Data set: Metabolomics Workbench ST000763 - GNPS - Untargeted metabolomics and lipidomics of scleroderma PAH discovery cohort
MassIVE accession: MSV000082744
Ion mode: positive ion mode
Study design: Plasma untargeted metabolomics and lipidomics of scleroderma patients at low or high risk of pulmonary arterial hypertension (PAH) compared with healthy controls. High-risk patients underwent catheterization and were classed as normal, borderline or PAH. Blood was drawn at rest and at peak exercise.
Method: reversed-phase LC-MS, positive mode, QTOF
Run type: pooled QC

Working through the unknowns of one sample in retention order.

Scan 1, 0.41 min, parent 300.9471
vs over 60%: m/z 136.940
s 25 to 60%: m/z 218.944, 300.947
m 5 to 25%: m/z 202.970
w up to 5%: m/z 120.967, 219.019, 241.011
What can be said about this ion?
Likely inorganic or metal-containing ion.

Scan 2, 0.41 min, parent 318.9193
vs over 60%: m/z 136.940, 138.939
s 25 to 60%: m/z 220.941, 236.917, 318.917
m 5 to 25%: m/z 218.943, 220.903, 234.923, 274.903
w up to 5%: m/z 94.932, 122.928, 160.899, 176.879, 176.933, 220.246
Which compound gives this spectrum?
Likely inorganic or metal-containing ion.

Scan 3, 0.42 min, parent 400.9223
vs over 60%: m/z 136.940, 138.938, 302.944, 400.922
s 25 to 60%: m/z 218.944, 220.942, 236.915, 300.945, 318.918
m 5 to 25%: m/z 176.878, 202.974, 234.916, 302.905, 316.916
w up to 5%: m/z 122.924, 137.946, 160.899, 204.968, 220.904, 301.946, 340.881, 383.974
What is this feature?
Likely inorganic or metal-containing ion.

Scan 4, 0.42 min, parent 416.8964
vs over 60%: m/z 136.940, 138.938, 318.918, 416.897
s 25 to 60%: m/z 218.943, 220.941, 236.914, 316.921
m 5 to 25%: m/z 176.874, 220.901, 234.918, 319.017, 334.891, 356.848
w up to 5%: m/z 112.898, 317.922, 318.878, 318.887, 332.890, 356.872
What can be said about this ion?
Likely inorganic or metal-containing ion.

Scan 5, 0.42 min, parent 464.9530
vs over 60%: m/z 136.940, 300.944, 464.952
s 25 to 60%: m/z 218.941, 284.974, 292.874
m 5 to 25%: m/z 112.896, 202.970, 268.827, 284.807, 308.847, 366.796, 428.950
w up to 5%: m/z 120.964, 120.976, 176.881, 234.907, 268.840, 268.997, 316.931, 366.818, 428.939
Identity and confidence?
Likely inorganic or metal-containing ion.

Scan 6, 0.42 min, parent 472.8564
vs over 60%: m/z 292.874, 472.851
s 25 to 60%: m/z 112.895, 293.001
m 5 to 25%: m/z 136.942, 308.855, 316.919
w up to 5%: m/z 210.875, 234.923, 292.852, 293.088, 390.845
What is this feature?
Likely inorganic or metal-containing ion.

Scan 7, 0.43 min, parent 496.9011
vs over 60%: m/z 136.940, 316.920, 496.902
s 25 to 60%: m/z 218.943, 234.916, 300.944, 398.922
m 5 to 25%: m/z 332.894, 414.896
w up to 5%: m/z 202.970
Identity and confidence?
Likely inorganic or metal-containing ion.

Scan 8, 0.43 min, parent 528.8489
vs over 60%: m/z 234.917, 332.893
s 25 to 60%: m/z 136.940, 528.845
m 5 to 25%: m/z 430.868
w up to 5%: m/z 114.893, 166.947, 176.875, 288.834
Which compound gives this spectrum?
Likely inorganic or metal-containing ion.

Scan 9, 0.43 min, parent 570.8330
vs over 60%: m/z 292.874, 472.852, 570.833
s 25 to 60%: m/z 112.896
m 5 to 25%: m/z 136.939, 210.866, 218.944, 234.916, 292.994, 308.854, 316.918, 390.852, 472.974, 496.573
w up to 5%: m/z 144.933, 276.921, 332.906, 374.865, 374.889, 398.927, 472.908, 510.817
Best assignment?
Likely inorganic or metal-containing ion.

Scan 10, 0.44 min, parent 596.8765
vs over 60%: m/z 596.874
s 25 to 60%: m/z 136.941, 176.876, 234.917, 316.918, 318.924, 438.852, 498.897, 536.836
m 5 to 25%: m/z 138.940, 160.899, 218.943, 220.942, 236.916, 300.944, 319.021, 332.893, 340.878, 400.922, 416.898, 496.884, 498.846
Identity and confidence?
Likely inorganic or metal-containing ion.

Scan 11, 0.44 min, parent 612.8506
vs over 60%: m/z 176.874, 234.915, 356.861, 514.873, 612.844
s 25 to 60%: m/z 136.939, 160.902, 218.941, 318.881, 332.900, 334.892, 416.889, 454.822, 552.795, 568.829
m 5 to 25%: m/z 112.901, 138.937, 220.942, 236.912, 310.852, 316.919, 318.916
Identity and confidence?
Likely inorganic or metal-containing ion. This scan alone may not settle the call.

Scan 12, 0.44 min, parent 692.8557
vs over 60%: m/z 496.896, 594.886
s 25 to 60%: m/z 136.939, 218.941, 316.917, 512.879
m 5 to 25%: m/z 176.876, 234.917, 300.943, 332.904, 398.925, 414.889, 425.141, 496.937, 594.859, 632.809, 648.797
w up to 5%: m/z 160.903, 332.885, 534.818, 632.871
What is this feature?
Likely inorganic or metal-containing ion. This scan alone may not settle the call.

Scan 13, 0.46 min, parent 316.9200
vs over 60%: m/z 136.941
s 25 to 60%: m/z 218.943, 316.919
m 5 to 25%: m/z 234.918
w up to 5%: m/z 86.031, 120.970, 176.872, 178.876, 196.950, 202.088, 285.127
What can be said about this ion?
Reads as salt cluster ion (C4H9O8PNaK2+).

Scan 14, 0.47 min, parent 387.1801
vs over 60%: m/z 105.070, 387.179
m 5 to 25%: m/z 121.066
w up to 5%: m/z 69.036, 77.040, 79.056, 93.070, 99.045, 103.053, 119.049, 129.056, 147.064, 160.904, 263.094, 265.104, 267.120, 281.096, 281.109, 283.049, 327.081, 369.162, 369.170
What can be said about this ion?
C22H27O6+; most likely C22H26O6 as [M+H]+. No structure assigned.
Peak formulas, by exact mass: m/z 105.070 C8H9+ | m/z 119.049 C8H7O+ | m/z 387.179 C22H27O6+ precursor
Structure candidates for C22H26O6 [M+H]+, most likely first: 0.51 Cc1ccc(C2OC3COC(c4ccc(C)cc4)OC3C(C(O)CO)O2)cc1 | 0.05 Cc1ccc(C2OCC(C3OC(c4ccc(C)cc4)OC3C(O)CO)O2)cc1 | 0.04 Cc1ccc(C2OCC(C(O)C(O)C3COC(c4ccc(C)cc4)O3)O2)cc1 | 0.40 something else

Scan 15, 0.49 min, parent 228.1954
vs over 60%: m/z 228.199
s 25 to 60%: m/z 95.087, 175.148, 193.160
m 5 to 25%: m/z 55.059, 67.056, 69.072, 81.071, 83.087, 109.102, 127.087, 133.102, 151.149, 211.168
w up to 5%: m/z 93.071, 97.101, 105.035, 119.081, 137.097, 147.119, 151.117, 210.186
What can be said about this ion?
Mass differences fit H2O to 210.186. By mass alone: 151.149 C11H19+, 109.102 C8H13+, 97.101 C7H13+.
